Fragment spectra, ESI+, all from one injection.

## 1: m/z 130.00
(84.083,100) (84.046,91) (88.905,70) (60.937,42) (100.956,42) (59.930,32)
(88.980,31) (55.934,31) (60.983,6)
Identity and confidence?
Likely inorganic or metal-containing ion. Retention time: 261 s.

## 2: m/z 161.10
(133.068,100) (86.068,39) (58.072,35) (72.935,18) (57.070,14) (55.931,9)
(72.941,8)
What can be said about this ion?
Likely inorganic or metal-containing ion. This scan alone may not settle the call. Retention time: 266 s.

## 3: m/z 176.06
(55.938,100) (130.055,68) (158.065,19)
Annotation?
Likely inorganic or metal-containing ion. This scan alone may not settle the call. Retention time: 267 s.

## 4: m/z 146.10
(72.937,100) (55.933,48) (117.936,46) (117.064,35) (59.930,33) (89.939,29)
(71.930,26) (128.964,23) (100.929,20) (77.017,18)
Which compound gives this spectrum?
Likely inorganic or metal-containing ion. Retention time: 273 s.

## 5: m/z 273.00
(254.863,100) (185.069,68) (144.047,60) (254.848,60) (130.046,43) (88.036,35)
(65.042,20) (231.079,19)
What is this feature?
Likely inorganic or metal-containing ion. This scan alone may not settle the call. Retention time: 277 s.

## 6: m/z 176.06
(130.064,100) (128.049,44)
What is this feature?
Likely inorganic or metal-containing ion. This scan alone may not settle the call. Retention time: 277 s.

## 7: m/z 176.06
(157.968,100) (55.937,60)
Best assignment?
Likely inorganic or metal-containing ion. This scan alone may not settle the call. Retention time: 283 s.

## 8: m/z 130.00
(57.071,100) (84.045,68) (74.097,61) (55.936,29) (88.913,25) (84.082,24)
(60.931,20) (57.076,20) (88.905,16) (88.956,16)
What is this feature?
Likely inorganic or metal-containing ion. This scan alone may not settle the call. Retention time: 287 s.

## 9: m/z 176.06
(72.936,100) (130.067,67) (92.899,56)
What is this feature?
Likely inorganic or metal-containing ion. This scan alone may not settle the call. Retention time: 288 s.

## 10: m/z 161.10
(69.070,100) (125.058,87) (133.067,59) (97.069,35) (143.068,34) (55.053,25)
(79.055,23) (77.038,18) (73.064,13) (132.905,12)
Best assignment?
Likely inorganic or metal-containing ion. This scan alone may not settle the call. Retention time: 289 s.

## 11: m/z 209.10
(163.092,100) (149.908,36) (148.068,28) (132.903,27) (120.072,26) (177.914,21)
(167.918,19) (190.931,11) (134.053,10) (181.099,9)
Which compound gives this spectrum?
Likely inorganic or metal-containing ion. This scan alone may not settle the call. Retention time: 290 s.

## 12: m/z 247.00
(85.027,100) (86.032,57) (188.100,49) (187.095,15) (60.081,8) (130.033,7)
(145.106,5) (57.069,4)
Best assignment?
Likely inorganic or metal-containing ion. This scan alone may not settle the call. Retention time: 290 s.

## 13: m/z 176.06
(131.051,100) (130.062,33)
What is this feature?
Likely inorganic or metal-containing ion. This scan alone may not settle the call. Retention time: 290 s.

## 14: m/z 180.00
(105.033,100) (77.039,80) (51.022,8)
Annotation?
Likely inorganic or metal-containing ion. This scan alone may not settle the call. Retention time: 292 s.

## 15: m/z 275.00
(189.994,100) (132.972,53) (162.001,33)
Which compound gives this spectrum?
Likely inorganic or metal-containing ion. This scan alone may not settle the call. Retention time: 293 s.

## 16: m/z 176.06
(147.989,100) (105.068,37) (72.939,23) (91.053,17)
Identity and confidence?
Likely inorganic or metal-containing ion. This scan alone may not settle the call. Retention time: 293 s.

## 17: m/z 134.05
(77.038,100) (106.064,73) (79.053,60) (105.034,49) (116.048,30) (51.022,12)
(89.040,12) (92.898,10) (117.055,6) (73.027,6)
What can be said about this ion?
Likely inorganic or metal-containing ion. This scan alone may not settle the call. Retention time: 293 s.

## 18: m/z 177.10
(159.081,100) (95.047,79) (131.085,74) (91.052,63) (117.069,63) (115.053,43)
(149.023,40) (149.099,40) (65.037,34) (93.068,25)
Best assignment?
Not annotated. Retention time: 294 s.

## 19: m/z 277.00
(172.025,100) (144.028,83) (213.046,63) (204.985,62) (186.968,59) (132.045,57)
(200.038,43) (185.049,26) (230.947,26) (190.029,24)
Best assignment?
Likely inorganic or metal-containing ion. This scan alone may not settle the call. Retention time: 294 s.

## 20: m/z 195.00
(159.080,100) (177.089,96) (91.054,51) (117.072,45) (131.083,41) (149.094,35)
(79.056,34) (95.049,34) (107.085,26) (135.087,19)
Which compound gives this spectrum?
Unassigned. Retention time: 295 s.

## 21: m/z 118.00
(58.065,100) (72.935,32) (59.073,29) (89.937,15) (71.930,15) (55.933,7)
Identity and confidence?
Likely inorganic or metal-containing ion. Retention time: 297 s.

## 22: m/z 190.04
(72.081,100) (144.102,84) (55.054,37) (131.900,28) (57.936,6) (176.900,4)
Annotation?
Likely inorganic or metal-containing ion. This scan alone may not settle the call. Retention time: 298 s.

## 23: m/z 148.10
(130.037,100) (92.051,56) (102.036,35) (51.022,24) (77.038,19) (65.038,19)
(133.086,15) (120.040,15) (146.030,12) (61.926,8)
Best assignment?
Likely inorganic or metal-containing ion. This scan alone may not settle the call. Retention time: 301 s.

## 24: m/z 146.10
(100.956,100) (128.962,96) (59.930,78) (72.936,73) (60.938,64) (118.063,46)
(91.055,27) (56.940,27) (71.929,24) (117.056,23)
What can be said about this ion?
Likely inorganic or metal-containing ion. Retention time: 302 s.

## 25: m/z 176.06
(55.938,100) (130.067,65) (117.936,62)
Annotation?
Likely inorganic or metal-containing ion. This scan alone may not settle the call. Retention time: 303 s.

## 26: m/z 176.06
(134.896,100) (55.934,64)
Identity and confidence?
Likely inorganic or metal-containing ion. This scan alone may not settle the call. Retention time: 306 s.

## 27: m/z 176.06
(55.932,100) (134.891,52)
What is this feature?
Likely inorganic or metal-containing ion. This scan alone may not settle the call. Retention time: 309 s.

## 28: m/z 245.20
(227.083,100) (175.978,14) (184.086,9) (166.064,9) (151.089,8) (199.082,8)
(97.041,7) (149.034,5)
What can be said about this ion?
Likely inorganic or metal-containing ion. This scan alone may not settle the call. Retention time: 310 s.

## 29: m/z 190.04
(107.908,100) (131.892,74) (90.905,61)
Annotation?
Likely inorganic or metal-containing ion. This scan alone may not settle the call. Retention time: 311 s.

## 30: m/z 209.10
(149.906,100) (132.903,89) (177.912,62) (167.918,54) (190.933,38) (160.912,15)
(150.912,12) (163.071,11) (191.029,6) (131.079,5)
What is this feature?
Likely inorganic or metal-containing ion. Retention time: 313 s.

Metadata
Source: Mus musculus
MS platform: ABI Sciex 5600 TripleTOF
Preparation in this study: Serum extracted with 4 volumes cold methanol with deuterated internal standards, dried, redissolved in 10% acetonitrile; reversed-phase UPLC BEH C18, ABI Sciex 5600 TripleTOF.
Genotype: Ahr heterozygous (Ahr+/-)
Treatment: none (chow diet)
Material: serum
This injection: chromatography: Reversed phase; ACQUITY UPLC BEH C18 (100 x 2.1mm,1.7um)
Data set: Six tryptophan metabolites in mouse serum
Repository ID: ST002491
